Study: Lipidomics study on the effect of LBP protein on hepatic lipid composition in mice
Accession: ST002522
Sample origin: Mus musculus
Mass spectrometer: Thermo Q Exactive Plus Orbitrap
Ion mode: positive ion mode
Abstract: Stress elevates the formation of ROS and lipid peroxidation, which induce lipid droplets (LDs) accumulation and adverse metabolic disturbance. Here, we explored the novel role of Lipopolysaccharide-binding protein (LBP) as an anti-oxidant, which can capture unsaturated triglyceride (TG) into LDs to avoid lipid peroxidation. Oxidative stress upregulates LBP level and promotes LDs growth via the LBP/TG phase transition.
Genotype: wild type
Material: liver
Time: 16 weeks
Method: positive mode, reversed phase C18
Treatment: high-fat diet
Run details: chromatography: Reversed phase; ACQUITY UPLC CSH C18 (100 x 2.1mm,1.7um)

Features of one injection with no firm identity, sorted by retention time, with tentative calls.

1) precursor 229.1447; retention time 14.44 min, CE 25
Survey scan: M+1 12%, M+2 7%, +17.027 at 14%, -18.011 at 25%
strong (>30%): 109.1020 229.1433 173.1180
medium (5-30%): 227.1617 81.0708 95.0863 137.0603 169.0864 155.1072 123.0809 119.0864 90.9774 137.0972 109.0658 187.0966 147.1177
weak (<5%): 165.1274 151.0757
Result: Formula candidates: C12H21O4+ (66% of fragment height). The first would be C12H20O4 as [M+H]+. Assuming C12H21O4+: fragments: 173.1180 C9H17O3+, 169.0864 C9H13O3+, 155.1072 C9H15O2+, 151.0757 C9H11O2+, 147.1177 C11H15+, 137.0972 C9H13O+, 123.0809 C8H11O+, 119.0864 C9H11+, 109.1020 C8H13+, 109.0658 C7H9O+, 95.0863 C7H11+, 81.0708 C6H9+.

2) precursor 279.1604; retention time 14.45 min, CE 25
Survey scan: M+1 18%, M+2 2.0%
strong (>30%): 149.0241 [C8H5O3+ (loss of C8H18O)]
medium (5-30%): 80.9489
weak (<5%): 95.0865 [C7H11+ (loss of C9H12O4)] 81.0709 109.1021 261.2224 121.1020 123.1178 167.0348 135.1178 243.2120 90.9776 219.0583 137.1333 107.0864 147.1174 164.9215 93.0710
Result: Ion C16H23O4+, likely [M+H]+ of C16H22O4; structure open. Likely class: Benzene and substituted derivatives. Estimated probability 0.95.
Ranked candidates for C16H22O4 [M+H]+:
  Dibutyl phthalate, CCCCOC(=O)c1ccccc1C(=O)OCCCC, p=0.30
  Diisobutyl phthalate, CC(C)COC(=O)c1ccccc1C(=O)OCC(C)C, p=0.08
  none of these, p=0.62

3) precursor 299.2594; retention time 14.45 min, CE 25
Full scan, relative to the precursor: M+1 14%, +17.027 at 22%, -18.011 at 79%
strong (>30%): 97.1021 [C7H13+] 95.0866 [C7H11+] 245.2270 83.0865 [C6H11+] 81.0709 [C6H9+] 263.2375 109.1019 [C8H13+ (loss of C10H22O3)] 164.9214 111.1177 [C8H15+ (loss of C10H20O3)] 121.1020 [C9H13+ (loss of C9H22O3)] 141.1282 [C9H17O+ (loss of C9H18O2)] 155.1435 [C10H19O+ (loss of C8H16O2)] 257.1760 123.1175 [C9H15+ (loss of C9H20O3)] 133.1019 [C10H13+ (loss of C8H22O3)]
medium (5-30%): 147.1177 [C11H15+ (loss of C7H20O3)] 175.1486 299.2597 [precursor]
Result: Ion C18H35O3+, likely [M+H]+ of C18H34O3; structure open. Estimated probability 0.79.
Ranked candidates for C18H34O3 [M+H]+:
  FA 18:1+1O, CCCCCCCCC1OC1CCCCCCCC(=O)O, p=0.11
  10-Oxooctadecanoic acid, CCCCCCCCC(=O)CCCCCCCCC(=O)O, p=0.05
  12-Oxooctadecanoic acid, CCCCCCC(=O)CCCCCCCCCCC(=O)O, p=0.04
  none of these, p=0.80

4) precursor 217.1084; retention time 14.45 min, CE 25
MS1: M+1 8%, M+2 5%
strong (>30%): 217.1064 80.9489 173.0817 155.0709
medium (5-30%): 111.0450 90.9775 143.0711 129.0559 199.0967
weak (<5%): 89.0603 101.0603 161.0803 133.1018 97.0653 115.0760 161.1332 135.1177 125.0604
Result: Low-mass fragments fit 143.0711 C7H11O3+, 129.0559 C6H9O3+, 125.0604 C7H9O2+, 115.0760 C6H11O2+, 111.0450 C6H7O2+, 101.0603 C5H9O2+, 97.0653 C6H9O+, 89.0603 C4H9O2+.

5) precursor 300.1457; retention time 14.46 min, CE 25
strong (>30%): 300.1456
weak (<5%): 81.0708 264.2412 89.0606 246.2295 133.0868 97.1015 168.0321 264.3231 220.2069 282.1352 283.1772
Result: Tentative composition C14H22NO6+. The call may need more than this one scan.

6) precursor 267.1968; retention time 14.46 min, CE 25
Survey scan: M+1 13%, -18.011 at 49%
strong (>30%): 267.1964 [precursor] 249.1856
medium (5-30%): 239.2012 95.0862 [C7H11+ (loss of C9H16O3)] 109.1020 [C8H13+ (loss of C8H14O3)] 123.1175 [C9H15+ (loss of C7H12O3)] 221.1904 81.0707 [C6H9+ (loss of C10H18O3)] 137.0967 [C9H13O+ (loss of C7H14O2)] 121.1018 [C9H13+ (loss of C7H14O3)] 165.0919 [C10H13O2+ (loss of C6H14O)] 133.1017 [C10H13+ (loss of C6H14O3)] 135.1177 [C10H15+ (loss of C6H12O3)] 119.0864 [C9H11+ (loss of C7H16O3)] 93.0709 [C7H9+ (loss of C9H18O3)] 203.1793 147.1174 [C11H15+ (loss of C5H12O3)] 213.1640
Result: Ion formula C16H27O3+; adduct and structure open. Estimated probability 1.00.

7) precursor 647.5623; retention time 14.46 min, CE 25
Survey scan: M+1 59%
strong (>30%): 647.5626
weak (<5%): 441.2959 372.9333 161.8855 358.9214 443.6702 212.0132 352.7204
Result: Ion formula C39H76NaO5+; adduct and structure open. Another ion of the same compound would help confirm this.

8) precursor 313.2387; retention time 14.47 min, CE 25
strong (>30%): 271.2279 90.9775 95.0864 [C7H11+] 109.1019 [C8H13+] 81.0709 [C6H9+] 97.1020 [C7H13+] 295.2263 83.0863 [C6H11+]
medium (5-30%): 217.1968 [C16H25+ (loss of C2H8O4)] 277.2173 253.2184 [C16H29O2+ (loss of C2H4O2)] 123.1177 [C9H15+ (loss of C9H18O4)] 235.2072 [C16H27O+ (loss of C2H6O3)] 85.1021 [C6H13+] 161.1334 [C12H17+ (loss of C6H16O4)] 135.1174 [C10H15+ (loss of C8H18O4)] 121.1018 [C9H13+ (loss of C9H20O4)] 111.1176 [C8H15+]
Result: Ion formula C18H33O4+; adduct and structure open. Estimated probability 0.98. The spectrum may be mixed.

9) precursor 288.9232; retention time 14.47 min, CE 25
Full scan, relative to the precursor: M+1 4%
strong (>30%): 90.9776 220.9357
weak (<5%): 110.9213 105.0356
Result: Reads as inorganic or metal-containing ion. Estimated probability 0.65.

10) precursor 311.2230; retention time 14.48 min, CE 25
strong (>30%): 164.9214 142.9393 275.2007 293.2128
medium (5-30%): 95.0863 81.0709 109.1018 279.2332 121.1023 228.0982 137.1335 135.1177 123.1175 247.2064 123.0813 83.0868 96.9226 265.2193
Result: Ion formula C18H31O4+; adduct and structure open. The spectrum may be mixed.

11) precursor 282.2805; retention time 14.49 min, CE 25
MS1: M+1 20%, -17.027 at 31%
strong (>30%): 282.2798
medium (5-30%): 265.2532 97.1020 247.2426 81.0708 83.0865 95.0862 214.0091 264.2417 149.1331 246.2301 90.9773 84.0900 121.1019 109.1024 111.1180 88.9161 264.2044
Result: Low-mass fragments fit 111.1180 C8H15+, 109.1024 C8H13+, 97.1020 C7H13+, 95.0862 C7H11+, 83.0865 C6H11+, 81.0708 C6H9+.

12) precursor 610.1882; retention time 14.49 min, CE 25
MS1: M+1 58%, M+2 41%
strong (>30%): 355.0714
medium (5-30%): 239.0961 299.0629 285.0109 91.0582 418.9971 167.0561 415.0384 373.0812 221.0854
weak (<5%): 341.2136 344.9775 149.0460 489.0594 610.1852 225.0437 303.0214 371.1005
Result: Reads as siloxane background ion. Estimated probability 0.95.

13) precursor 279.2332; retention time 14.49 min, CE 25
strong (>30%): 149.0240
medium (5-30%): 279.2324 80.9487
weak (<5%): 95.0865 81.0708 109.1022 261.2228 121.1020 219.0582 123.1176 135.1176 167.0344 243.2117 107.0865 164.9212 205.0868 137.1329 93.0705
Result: Ion formula C18H31O2+; adduct and structure open. Much of the strong signal is not assigned to this ion. The spectrum may be mixed.

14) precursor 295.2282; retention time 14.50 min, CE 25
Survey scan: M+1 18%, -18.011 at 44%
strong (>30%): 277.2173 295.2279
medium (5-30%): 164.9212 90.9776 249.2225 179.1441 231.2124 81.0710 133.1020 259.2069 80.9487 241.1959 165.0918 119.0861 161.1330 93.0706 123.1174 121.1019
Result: Ion formula C18H31O3+; adduct and structure open.

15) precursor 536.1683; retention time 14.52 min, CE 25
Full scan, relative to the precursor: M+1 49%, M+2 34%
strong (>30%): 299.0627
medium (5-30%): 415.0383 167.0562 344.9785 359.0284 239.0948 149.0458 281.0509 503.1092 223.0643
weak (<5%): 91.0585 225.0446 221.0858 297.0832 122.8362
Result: Reads as siloxane background ion. Estimated probability 0.95.

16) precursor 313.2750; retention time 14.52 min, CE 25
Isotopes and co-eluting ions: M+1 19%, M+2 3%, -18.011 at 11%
strong (>30%): 313.2748 [precursor] 271.2275
medium (5-30%): 95.0864 [C7H11+] 90.9775 109.1020 [C8H13+] 81.0708 [C6H9+] 97.1020 [C7H13+] 295.2289 217.1958 83.0864 [C6H11+] 277.2183 85.1021 [C6H13+] 235.2064 123.1177 [C9H15+ (loss of C10H22O3)] 137.1335 [C10H17+ (loss of C9H20O3)] 111.1177 [C8H15+] 253.2170 207.2114
Result: Ion formula C19H37O3+; adduct and structure open. May be an in-source fragment. Estimated probability 0.99.

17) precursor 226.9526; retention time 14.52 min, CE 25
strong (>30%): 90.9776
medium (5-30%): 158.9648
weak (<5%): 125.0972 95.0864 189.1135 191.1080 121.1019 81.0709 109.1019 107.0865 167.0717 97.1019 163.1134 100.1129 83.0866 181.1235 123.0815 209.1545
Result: Reads as salt cluster ion (C3HO4F3Na3+). Estimated probability 0.97.

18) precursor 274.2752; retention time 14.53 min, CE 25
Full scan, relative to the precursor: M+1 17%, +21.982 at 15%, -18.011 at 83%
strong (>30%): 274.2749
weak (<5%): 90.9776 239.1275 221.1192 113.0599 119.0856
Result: Tentative composition C16H36NO2+.

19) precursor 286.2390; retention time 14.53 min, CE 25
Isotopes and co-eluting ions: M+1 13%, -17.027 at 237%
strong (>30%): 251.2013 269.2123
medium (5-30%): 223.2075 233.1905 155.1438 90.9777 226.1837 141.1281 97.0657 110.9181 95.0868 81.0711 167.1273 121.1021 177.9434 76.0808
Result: Ion C16H32NO3+, likely [M+NH4]+ of C16H28O3; structure open.

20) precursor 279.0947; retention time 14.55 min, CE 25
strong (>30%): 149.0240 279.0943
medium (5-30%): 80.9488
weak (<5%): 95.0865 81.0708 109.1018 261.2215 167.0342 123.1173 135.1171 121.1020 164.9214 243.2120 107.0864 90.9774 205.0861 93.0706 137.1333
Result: Ion formula C18H16OP+; adduct and structure open. Much of the strong signal is not assigned to this ion. The spectrum may be mixed.

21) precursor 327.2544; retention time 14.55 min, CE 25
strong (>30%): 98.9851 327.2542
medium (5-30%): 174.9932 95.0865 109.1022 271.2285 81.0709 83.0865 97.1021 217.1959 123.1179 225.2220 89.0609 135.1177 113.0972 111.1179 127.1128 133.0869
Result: Ion formula C19H35O4+; adduct and structure open. A better scan would help confirm this. The spectrum may be mixed.

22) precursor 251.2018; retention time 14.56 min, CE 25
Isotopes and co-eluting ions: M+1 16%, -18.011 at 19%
strong (>30%): 98.9851 251.2016 [precursor] 95.0863 [C7H11+ (loss of C9H16O2)]
medium (5-30%): 241.9895 121.1016 [C9H13+ (loss of C7H14O2)] 81.0709 [C6H9+ (loss of C10H18O2)] 233.1916 [C16H25O+ (loss of H2O)] 215.1802 [C16H23+ (loss of 2 H2O)] 109.1024 [C8H13+ (loss of C8H14O2)] 135.1178 [C10H15+ (loss of C6H12O2)] 93.0709 [C7H9+ (loss of C9H18O2)] 107.0866 [C8H11+ (loss of C8H16O2)] 133.1020 [C10H13+ (loss of C6H14O2)] 123.0811 [C8H11O+ (loss of C8H16O)] 123.1180 [C9H15+ (loss of C7H12O2)] 147.1181 [C11H15+ (loss of C5H12O2)] 149.0970 [C10H13O+ (loss of C6H14O)] 127.1127 [C8H15O+ (loss of C8H12O)]
Result: Ion formula C16H27O2+; adduct and structure open. Estimated probability 1.00.

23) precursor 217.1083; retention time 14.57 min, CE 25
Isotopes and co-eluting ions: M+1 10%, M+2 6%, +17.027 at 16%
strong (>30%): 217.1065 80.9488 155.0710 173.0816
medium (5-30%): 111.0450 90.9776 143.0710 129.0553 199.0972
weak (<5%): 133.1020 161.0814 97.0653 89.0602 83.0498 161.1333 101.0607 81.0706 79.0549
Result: Low-mass fragments fit 129.0553 C6H9O3+, 111.0450 C6H7O2+, 101.0607 C5H9O2+, 97.0653 C6H9O+, 89.0602 C4H9O2+, 83.0498 C5H7O+, 81.0706 C6H9+, 79.0549 C6H7+.

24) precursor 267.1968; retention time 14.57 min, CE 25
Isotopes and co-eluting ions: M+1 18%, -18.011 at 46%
strong (>30%): 249.1859 267.1970 [precursor] 81.0707 [C6H9+ (loss of C10H18O3)]
medium (5-30%): 95.0866 [C7H11+ (loss of C9H16O3)] 221.1913 [C15H25O+ (loss of CH2O2)] 109.1022 [C8H13+ (loss of C8H14O3)] 147.1177 [C11H15+ (loss of C5H12O3)] 239.2018 [C15H27O2+ (loss of CO)] 133.1021 [C10H13+ (loss of C6H14O3)] 151.1124 [C10H15O+ (loss of C6H12O2)] 203.1810 [C15H23+ (loss of CH2O2 + H2O)] 119.0862 [C9H11+ (loss of C7H16O3)] 97.1022 [C7H13+ (loss of C9H14O3)] 135.1178 [C10H15+ (loss of C6H12O3)] 123.1171 [C9H15+ (loss of C7H12O3)] 121.1020 [C9H13+ (loss of C7H14O3)] 137.0966 [C9H13O+ (loss of C7H14O2)] 109.0656 [C7H9O+ (loss of C9H18O2)]
Result: Ion formula C16H27O3+; adduct and structure open. Estimated probability 1.00.

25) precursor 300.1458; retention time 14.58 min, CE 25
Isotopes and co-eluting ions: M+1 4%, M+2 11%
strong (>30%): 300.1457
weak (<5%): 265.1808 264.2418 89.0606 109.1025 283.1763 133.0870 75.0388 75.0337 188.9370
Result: Tentative composition C14H22NO6+. The call may need more than this one scan.
